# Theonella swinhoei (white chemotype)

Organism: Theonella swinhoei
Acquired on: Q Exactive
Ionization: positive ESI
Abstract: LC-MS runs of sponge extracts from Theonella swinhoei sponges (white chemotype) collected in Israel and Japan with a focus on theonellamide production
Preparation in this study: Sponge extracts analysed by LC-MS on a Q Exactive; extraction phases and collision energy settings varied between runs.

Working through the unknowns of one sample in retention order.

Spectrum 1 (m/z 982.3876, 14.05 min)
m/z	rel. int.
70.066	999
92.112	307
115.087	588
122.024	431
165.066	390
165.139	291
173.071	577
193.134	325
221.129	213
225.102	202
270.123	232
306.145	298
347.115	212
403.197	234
Low-mass fragments fit 115.087 C5H11N2O+, 70.066 C4H8N+. Commonly read as 70.066 (proline immonium), though other structures fit.

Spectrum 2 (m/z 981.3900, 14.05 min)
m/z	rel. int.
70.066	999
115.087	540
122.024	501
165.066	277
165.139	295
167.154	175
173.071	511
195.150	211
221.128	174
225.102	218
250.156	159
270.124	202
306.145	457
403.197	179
Low-mass fragments fit 167.154 C10H19N2+, 165.139 C10H17N2+, 115.087 C5H11N2O+, 70.066 C4H8N+. Commonly read as 70.066 (proline immonium), though other structures fit.

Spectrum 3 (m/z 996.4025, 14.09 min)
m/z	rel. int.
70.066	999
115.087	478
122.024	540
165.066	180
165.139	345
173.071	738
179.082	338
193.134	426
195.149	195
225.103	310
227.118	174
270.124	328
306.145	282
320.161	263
Low-mass fragments fit 165.139 C10H17N2+, 115.087 C5H11N2O+, 70.066 C4H8N+. Commonly read as 70.066 (proline immonium), though other structures fit.

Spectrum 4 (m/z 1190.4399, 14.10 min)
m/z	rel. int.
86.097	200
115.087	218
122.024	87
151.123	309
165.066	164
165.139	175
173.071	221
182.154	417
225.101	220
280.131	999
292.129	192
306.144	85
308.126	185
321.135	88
Low-mass fragments fit 165.139 C10H17N2+, 151.123 C9H15N2+, 115.087 C5H11N2O+, 86.097 C5H12N+. Commonly read as 86.097 (leucine or isoleucine immonium), though other structures fit.

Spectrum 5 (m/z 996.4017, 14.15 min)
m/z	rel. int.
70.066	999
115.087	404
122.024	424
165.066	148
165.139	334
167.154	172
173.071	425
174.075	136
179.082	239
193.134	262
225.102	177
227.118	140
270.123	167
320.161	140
Low-mass fragments fit 115.087 C5H11N2O+, 70.066 C4H8N+. Commonly read as 70.066 (proline immonium), though other structures fit.

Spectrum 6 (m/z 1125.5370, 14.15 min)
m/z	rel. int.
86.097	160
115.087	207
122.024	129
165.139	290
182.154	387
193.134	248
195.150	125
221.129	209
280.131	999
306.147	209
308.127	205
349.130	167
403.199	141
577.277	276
Low-mass fragments fit 165.139 C10H17N2+, 115.087 C5H11N2O+, 86.097 C5H12N+. Commonly read as 86.097 (leucine or isoleucine immonium), though other structures fit.

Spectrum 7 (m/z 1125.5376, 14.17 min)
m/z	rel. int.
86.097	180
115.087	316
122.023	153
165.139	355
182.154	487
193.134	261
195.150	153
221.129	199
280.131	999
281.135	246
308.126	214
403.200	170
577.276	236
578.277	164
Low-mass fragments fit 165.139 C10H17N2+, 115.087 C5H11N2O+, 86.097 C5H12N+. Commonly read as 86.097 (leucine or isoleucine immonium), though other structures fit.

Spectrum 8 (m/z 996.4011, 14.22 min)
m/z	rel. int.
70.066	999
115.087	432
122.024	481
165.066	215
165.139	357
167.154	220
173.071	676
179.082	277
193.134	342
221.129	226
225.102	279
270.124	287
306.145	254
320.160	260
Low-mass fragments fit 167.154 C10H19N2+, 165.139 C10H17N2+, 115.087 C5H11N2O+, 70.066 C4H8N+. Commonly read as 70.066 (proline immonium), though other structures fit.

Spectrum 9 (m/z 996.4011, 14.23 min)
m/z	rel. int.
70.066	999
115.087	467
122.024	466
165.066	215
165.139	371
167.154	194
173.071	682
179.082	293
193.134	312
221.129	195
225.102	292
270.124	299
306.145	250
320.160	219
Low-mass fragments fit 167.154 C10H19N2+, 165.139 C10H17N2+, 115.087 C5H11N2O+, 70.066 C4H8N+. Commonly read as 70.066 (proline immonium), though other structures fit.

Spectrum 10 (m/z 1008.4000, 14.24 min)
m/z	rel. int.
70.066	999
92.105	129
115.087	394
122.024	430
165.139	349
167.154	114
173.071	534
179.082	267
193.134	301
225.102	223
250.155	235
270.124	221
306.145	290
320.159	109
Low-mass fragments fit 167.154 C10H19N2+, 165.139 C10H17N2+, 115.087 C5H11N2O+, 70.066 C4H8N+. Commonly read as 70.066 (proline immonium), though other structures fit.

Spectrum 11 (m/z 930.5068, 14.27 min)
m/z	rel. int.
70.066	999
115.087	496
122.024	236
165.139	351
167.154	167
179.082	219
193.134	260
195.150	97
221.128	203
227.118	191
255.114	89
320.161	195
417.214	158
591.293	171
Low-mass fragments fit 167.154 C10H19N2+, 165.139 C10H17N2+, 115.087 C5H11N2O+, 70.066 C4H8N+. Commonly read as 70.066 (proline immonium), though other structures fit.

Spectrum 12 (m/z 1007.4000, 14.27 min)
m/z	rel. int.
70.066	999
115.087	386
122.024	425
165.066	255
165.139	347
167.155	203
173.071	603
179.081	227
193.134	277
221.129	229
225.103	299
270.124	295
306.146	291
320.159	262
Low-mass fragments fit 167.155 C10H19N2+, 165.139 C10H17N2+, 115.087 C5H11N2O+, 70.066 C4H8N+. Commonly read as 70.066 (proline immonium), though other structures fit.

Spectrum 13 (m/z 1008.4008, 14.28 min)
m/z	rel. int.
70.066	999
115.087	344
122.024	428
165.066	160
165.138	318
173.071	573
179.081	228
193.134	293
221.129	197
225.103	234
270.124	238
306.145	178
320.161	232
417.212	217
Low-mass fragments fit 115.087 C5H11N2O+, 70.066 C4H8N+. Commonly read as 70.066 (proline immonium), though other structures fit.

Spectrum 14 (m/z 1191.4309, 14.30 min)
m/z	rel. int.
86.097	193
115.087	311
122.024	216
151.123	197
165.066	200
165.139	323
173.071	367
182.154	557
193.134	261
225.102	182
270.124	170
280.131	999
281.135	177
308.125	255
Low-mass fragments fit 165.139 C10H17N2+, 151.123 C9H15N2+, 115.087 C5H11N2O+, 86.097 C5H12N+. Commonly read as 86.097 (leucine or isoleucine immonium), though other structures fit.

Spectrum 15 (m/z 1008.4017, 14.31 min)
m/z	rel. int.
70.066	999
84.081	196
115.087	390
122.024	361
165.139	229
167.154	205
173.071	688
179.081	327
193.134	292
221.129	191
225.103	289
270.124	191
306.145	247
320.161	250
Low-mass fragments fit 167.154 C10H19N2+, 165.139 C10H17N2+, 115.087 C5H11N2O+, 84.081 C5H10N+, 70.066 C4H8N+. Commonly read as 84.081 (lysine or pipecolate immonium), 70.066 (proline immonium), though other structures fit.
